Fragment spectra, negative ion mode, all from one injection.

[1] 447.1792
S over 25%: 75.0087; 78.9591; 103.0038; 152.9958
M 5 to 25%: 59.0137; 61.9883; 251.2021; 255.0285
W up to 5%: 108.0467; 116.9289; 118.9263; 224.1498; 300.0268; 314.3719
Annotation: Low-mass fragments fit 103.0038 C3H3O4-, 75.0087 C2H3O3-, 59.0137 C2H3O2-. No formula scored well. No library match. Energy setting: 27.5.

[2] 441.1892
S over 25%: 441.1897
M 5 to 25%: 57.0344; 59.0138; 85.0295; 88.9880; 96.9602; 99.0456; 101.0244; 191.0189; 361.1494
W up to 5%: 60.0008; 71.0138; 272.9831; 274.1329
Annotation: Low-mass fragments fit 101.0244 C4H5O3-, 99.0456 C5H7O2-, 85.0295 C4H5O2-, 71.0138 C3H3O2-, 59.0138 C2H3O2-, 57.0344 C3H5O-. Candidate ion formulas, none certain: C21H33N2O4S2- (score 0.28, explains 88%). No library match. Energy setting: 27.5.

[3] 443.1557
S over 25%: 59.0138 [C2H3O2-]; 221.0818 [C12H13O4-]
M 5 to 25%: 61.9883; 69.0346 [C4H5O-]; 71.0502 [C4H7O-]; 121.0295 [C7H5O2-]; 177.0923 [C11H13O2-]; 222.0850
W up to 5%: 71.0139; 85.0295; 101.0244; 134.0379; 149.0970; 161.0241
Annotation: C20H27O11-; most likely C18H24O9 as [M+CH3COO]-. No structure assigned. Energy setting: 27.5.

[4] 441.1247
S over 25%: 88.9880 [C2HO4-]
M 5 to 25%: 60.9931 [CHO3-]; 85.0295 [C4H5O2-]; 168.9963
W up to 5%: 57.0344; 59.0137; 71.0138; 96.9601; 99.0452; 143.0463; 166.0511; 191.0196; 209.0307; 272.0898
Annotation: Ion formula probably C16H25O14-. Energy setting: 27.5.

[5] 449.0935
S over 25%: 88.9881 [C2HO4-]
M 5 to 25%: 59.0137 [C2H3O2-]; 60.9931 [CHO3-]; 85.0295 [C4H5O2-]; 96.9603; 191.0197 [C6H7O7-]
W up to 5%: 57.0346; 61.9883; 71.0139; 129.0196; 137.0244; 145.0297; 223.0455 [C7H11O8-]; 224.0493
Annotation: Ion formula probably C17H21O14-. Energy setting: 27.5.

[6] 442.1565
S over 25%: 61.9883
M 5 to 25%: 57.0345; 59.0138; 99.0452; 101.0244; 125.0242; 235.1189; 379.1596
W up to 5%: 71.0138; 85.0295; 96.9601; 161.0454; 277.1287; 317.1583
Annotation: Low-mass fragments fit 101.0244 C4H5O3-, 99.0452 C5H7O2-, 59.0138 C2H3O2-, 57.0345 C3H5O-. No formula scored well. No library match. Energy setting: 27.5.

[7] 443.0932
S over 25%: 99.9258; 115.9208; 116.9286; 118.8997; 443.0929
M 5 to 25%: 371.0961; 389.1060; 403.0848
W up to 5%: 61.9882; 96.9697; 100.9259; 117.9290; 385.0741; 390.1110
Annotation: Reads as inorganic or metal-containing ion. Energy setting: 27.5.

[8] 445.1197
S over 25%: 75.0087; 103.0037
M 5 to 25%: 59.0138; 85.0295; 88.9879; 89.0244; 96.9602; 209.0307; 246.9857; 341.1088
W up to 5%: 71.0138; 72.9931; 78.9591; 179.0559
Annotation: Low-mass fragments fit 103.0037 C3H3O4-, 89.0244 C3H5O3-, 85.0295 C4H5O2-, 75.0087 C2H3O3-, 59.0138 C2H3O2-. No formula scored well. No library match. Energy setting: 27.5.

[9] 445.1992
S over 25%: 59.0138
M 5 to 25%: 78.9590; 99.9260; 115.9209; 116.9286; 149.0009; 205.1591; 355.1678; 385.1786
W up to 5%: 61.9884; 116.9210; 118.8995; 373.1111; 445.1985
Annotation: Precursor loses C2H4O2 to 385.1786. Candidate ion formulas, none certain: C21H34O8P- (score 0.75, explains 54%). The first would be C21H35O8P as [M-H]-. Under C21H34O8P-: fragment formulas: 385.1786 C19H30O6P-, 355.1678 C18H28O5P-, 149.0009 C4H6O4P-, 78.9590 O3P-, 59.0138 C2H3O2-. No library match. Energy setting: 27.5.

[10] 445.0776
S over 25%: 255.0296; 271.0247; 300.0274 [C15H8O7-•]; 301.0349; 445.0775 [C21H17O11- (precursor)]
M 5 to 25%: 59.0138 [C2H3O2-]; 61.9883; 151.0036; 152.9959; 163.0037; 178.9986; 217.1443; 243.0300 [C13H7O5-]; 302.0391
Annotation: C21H17O11-; most likely C21H18O11 as [M-H]-. No structure assigned. Energy setting: 27.5.

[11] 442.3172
S over 25%: 225.2224 [C15H29O-]; 398.3273 [C23H44NO4- loss of CO2]; 442.3172 [C24H44NO6- (precursor)]
M 5 to 25%: 96.0820 [C6H10N-]; 253.2173 [C16H29O2-]; 270.2440 [C16H32NO2-]; 312.2538; 350.3058
W up to 5%: 83.0502 [C5H7O-]; 126.0924 [C7H12NO-]; 226.2252; 271.2260; 296.2594 [C18H34NO2-]; 399.3324
Annotation: Ion formula probably C24H44NO6-. Energy setting: 27.5.

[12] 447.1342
S over 25%: 78.9591 [O3P-]; 447.1342 [C19H29O8P2- (precursor)]
M 5 to 25%: 149.0010 [C4H6O4P-]
W up to 5%: 62.9642; 96.9695 [H2O4P-]; 158.9253; 179.0118 [C5H8O5P-]; 205.1601; 240.9674; 347.0818; 417.1230; 431.1037 [C18H25O8P2- loss of CH4]
Annotation: Ion formula probably C19H29O8P2-. Energy setting: 27.5.
Possible structures for C19H30O8P2 [M-H]- (probability): CC(C)(C)c1ccc(OP2(=O)OCC3(COP(=O)(O)OC3)CO2)c(C(C)(C)C)c1 0.47 | other 0.53

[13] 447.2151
S over 25%: 78.9590 [O3P-]; 152.9958 [C3H6O5P-]
M 5 to 25%: 96.9696 [H2O4P-]; 447.2147 [C21H36O8P- (precursor)]
W up to 5%: 59.0137; 61.9882; 116.9286; 150.9805; 153.9992; 171.0065
Annotation: Likely the lipid LPA 18:3;O (C21H37O8P, [M-H]-). Energy setting: 27.5.

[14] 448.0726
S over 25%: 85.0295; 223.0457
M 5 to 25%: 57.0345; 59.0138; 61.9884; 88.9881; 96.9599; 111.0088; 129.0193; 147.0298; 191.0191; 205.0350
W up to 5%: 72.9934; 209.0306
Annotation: Low-mass fragments fit 111.0088 C5H3O3-, 85.0295 C4H5O2-, 59.0138 C2H3O2-, 57.0345 C3H5O-. No formula scored well. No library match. Energy setting: 27.5.

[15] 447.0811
S over 25%: 57.0345 [C3H5O-]; 96.9601 [HO4S-]; 447.0810 [C14H23O14S- (precursor)]
M 5 to 25%: 59.0138 [C2H3O2-]; 99.0451 [C5H7O2-]; 101.0244 [C4H5O3-]; 161.0455 [C6H9O5-]; 195.0510 [C6H11O7-]; 223.0824 [C8H15O7-]; 303.0387
W up to 5%: 79.9573; 85.0296 [C4H5O2-]; 285.0291 [C8H13O9S-]; 385.0817 [C13H21O11S- loss of CH2O3]
Annotation: Ion formula probably C14H23O14S-. Energy setting: 27.5.
Possible structures for C14H24O14S [M-H]- (probability): COC1OC2COC(C2OC2OC(CO)C(O)C(C)C2OOO)C1OS(=O)(=O)O 0.11 | COC1OC2COC(C2OC2OC(CO)C(OOO)C(C)C2O)C1OS(=O)(=O)O 0.10 | COC1C(COS(=O)(=O)O)OC(OC2C(C(=O)O)OC(O)C(O)C2O)C(C)C1O 0.09 | C=COC1OC(CO)C(OC2OC(COS(=O)(=O)O)C(O)C(O)C2O)C(O)C1O 0.06 | COC1OC(COS(=O)(=O)O)C(O)C(OC2OC(C(=O)O)C(O)C(O)C2O)C1C 0.05 | other 0.59

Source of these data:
Study organism: Begonia cucullata
Instrument: Q Exactive
Data set: Reference metabolome of Begonia cucullata, several tissues, redundant spectra removed
